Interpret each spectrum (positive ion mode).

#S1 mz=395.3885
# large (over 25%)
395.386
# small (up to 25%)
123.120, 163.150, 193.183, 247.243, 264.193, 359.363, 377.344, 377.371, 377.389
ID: No confident match or formula. It comes off at 3.7 min.

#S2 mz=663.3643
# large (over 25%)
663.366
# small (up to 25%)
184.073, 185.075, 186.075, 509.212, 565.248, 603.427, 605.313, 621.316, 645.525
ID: Unassigned. It comes off at 4.6 min.

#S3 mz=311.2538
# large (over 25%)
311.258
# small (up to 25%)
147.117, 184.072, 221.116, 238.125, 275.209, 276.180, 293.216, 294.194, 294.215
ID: Not annotated. It comes off at 2.3 min.

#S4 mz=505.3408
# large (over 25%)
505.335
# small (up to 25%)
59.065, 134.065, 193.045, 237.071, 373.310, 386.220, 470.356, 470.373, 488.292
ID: Not annotated. It comes off at 3.7 min.

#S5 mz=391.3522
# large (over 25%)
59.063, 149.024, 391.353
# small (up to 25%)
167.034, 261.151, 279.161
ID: Composition C21H47N2O4+; not identified further. Another ion of the same compound would help confirm this. It comes off at 2.2 min.

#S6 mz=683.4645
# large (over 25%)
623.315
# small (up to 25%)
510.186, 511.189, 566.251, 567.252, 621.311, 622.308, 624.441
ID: Tentative composition C38H68O8P+. Another ion of the same compound would help confirm this. Some main peaks are unassigned, so the spectrum may be mixed. It comes off at 4.6 min.

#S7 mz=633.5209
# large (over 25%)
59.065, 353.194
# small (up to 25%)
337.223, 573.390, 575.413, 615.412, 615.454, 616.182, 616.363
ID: Tentative composition C38H69N2O5+. Another ion of the same compound would help confirm this. It comes off at 3.1 min.

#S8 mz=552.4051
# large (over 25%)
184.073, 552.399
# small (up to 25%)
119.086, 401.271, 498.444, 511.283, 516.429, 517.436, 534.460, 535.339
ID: C28H59NO7P+; most likely C28H58NO7P as [M+H]+. No structure assigned. Likely class: Glycerophospholipids. (p = 0.93). It comes off at 3.0 min.
Fragment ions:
552.399 C28H59NO7P+ (precursor)
184.073 C5H15NO4P+
119.086 C9H11+
Ranked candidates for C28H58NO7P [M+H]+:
CC(C)CCCCCCCCCCCCCC(C)CC(=O)OCC(O)COP(=O)([O-])OCC[N+](C)(C)C 0.12
CCCCCCCCCCCCCCCCOC(C)(C)C(COP(=O)([O-])OCC[N+](C)(C)C)OC(C)=O 0.04
other 0.84

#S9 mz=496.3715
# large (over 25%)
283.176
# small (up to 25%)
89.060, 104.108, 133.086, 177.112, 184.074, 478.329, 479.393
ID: Tentative composition C25H55NO6P+. It comes off at 2.3 min.

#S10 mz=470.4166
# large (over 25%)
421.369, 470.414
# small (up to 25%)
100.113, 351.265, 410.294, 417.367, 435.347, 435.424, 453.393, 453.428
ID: Neutral losses: NH3 to 453.393. It comes off at 4.2 min.

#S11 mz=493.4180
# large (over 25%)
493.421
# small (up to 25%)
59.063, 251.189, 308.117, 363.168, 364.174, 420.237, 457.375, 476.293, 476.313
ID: Tentative composition C26H57N2O6+. Another ion of the same compound would help confirm this. It comes off at 2.5 min.

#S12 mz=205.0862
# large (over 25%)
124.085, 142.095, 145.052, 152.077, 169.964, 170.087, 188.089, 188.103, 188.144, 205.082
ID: Tentative composition C12H13O3+. The call may need more than this one scan. Some main peaks are unassigned, so the spectrum may be mixed. It comes off at 3.5 min.

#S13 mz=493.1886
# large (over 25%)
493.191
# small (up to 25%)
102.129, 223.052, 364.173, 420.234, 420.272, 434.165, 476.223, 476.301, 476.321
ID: No confident match or formula. It comes off at 4.6 min.

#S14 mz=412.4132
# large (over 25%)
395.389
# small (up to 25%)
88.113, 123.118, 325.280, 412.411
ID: C26H54NO2+; most likely C26H50O2 as [M+NH4]+. No structure assigned. (p = 0.79). It comes off at 3.7 min.
Fragment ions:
412.411 C26H54NO2+ (precursor)
395.389 C26H51O2+ (loss of NH3)
123.118 C9H15+

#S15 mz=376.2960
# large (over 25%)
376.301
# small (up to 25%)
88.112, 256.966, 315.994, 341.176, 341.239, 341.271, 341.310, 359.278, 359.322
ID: By mass alone: 88.112 C5H14N+. It comes off at 4.5 min.

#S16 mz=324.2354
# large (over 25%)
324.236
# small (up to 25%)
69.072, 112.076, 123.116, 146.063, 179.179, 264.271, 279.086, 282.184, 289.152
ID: By mass alone: 123.116 C9H15+, 112.076 C6H10NO+. Ranked ion formulas (unconfirmed): C19H34NOS+, score 0.48. It comes off at 3.5 min.

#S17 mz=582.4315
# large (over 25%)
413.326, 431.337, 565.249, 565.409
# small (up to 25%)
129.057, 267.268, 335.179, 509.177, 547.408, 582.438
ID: Tentative composition C33H60NO7+. (p = 0.64). It comes off at 4.7 min.
Fragment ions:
582.438 C33H60NO7+ (precursor)
565.409 C33H57O7+ (loss of NH3)
431.337 C24H47O6+ (loss of C9H13NO)
413.326 C24H45O5+ (loss of C9H15NO2)
267.268 C18H35O+

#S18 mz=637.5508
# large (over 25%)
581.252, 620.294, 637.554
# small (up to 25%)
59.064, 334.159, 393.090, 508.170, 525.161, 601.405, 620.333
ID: Tentative composition C38H73N2O5+. Another ion of the same compound would help confirm this. It comes off at 4.3 min.

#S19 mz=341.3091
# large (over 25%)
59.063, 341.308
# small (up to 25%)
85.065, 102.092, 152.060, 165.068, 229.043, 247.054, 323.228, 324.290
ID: By mass alone: 102.092 C5H12NO+, 85.065 C5H9O+. It comes off at 3.1 min.

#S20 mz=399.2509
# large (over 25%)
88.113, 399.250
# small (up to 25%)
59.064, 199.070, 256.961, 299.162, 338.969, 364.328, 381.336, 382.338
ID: Tentative composition C18H40O7P+. The call may need more than this one scan. It comes off at 3.9 min.

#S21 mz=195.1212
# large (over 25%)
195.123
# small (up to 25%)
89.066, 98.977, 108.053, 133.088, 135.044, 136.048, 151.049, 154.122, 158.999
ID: Neutral losses: C3H9N to 136.048. It comes off at 2.1 min.

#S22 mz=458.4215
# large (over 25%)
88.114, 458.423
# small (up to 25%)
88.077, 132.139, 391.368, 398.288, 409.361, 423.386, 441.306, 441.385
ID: Neutral losses: H2O + NH3 to 423.386. By mass alone: 132.139 C7H18NO+. It comes off at 4.2 min.

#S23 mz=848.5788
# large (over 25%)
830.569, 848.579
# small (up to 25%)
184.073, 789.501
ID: Likely the lipid PC 40:7;O (C48H82NO9P, [M+H]+). A better scan would help confirm this. (p = 0.77). It comes off at 4.4 min.
Fragment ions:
848.579 C48H83NO9P+ (precursor)
830.569 C48H81NO8P+ (loss of H2O)
184.073 C5H15NO4P+

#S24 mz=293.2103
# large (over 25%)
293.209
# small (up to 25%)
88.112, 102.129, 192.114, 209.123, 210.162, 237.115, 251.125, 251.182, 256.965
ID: By mass alone: 102.129 C6H16N+, 88.112 C5H14N+. It comes off at 3.5 min.

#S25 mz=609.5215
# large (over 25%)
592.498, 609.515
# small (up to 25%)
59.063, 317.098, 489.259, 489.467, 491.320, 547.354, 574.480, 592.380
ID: Neutral losses: NH3 to 592.498. It comes off at 3.7 min.

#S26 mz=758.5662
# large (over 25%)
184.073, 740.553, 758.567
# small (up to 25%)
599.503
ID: Ranked ion formulas (unconfirmed): C44H76N3O7+, score 0.09. It comes off at 4.7 min.

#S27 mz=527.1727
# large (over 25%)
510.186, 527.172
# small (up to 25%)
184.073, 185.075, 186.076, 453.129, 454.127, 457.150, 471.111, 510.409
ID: Tentative composition C23H38KO7P2+. Another ion of the same compound would help confirm this. It comes off at 2.1 min.

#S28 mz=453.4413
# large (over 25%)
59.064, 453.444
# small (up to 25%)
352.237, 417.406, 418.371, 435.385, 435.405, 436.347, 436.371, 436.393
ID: Composition C28H57N2O2+; not identified further. Another ion of the same compound would help confirm this. It comes off at 3.7 min.

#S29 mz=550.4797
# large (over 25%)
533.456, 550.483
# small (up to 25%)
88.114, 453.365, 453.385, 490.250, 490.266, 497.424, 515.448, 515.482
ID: Neutral losses: NH3 to 533.456. Ranked ion formulas (unconfirmed): C34H64NO4+, score 0.53. Under C34H64NO4+: peaks explained: 533.456 C34H61O4+, 515.448 C34H59O3+. It comes off at 3.8 min.

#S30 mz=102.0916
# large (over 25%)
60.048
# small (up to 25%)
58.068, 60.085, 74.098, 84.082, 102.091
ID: Tentative composition C5H12NO+. It comes off at 2.1 min.

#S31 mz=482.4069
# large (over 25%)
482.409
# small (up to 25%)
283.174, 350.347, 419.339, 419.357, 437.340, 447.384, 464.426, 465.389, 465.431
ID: No annotation. It comes off at 3.4 min.

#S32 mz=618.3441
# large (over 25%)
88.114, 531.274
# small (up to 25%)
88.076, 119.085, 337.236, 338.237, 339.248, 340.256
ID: By mass alone: 119.085 C9H11+, 88.076 C4H10NO+. It comes off at 2.8 min.

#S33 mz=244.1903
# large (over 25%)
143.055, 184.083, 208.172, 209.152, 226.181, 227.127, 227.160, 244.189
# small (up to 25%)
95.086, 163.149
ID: Neutral losses: H2O to 226.181. By mass alone: 95.086 C7H11+. It comes off at 3.0 min.

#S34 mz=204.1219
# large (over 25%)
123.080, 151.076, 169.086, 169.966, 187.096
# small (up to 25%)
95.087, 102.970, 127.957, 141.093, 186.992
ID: C9H18NO4+; most likely C9H14O4 as [M+NH4]+. No structure assigned. (p = 0.83). It comes off at 3.8 min.
Fragment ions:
187.096 C9H15O4+ (loss of NH3)
169.086 C9H13O3+ (loss of H2O + NH3)
151.076 C9H11O2+ (loss of 2 H2O + NH3)
123.080 C8H11O+ (loss of CH7NO3)

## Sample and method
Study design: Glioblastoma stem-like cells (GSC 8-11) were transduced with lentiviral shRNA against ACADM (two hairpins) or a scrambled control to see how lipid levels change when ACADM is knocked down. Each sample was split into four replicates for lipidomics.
Run type: pooled QC
Study: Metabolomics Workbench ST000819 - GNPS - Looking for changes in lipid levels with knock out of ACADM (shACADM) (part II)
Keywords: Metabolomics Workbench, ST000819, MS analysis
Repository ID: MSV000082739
